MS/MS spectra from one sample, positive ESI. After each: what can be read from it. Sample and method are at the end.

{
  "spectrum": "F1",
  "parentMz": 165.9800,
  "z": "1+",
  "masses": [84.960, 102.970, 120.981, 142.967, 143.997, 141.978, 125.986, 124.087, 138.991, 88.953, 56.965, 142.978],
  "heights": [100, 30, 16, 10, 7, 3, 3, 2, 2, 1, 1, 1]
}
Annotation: Reads as inorganic or metal-containing ion. Observed at 11 s.

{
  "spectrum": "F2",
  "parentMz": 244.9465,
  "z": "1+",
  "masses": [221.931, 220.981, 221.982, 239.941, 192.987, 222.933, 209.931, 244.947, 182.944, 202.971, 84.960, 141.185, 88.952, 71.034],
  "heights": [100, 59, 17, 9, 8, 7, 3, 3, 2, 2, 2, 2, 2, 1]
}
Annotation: Reads as inorganic or metal-containing ion. Observed at 14 s.

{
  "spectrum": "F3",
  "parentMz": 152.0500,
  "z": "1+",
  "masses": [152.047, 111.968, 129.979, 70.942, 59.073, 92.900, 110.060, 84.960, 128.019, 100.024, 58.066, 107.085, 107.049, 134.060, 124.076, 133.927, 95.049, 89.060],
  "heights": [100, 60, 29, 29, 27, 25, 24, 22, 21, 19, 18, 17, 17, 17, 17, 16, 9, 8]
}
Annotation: No confident formula. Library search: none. Observed at 7 s.

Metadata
Acquired on: Q Exactive
This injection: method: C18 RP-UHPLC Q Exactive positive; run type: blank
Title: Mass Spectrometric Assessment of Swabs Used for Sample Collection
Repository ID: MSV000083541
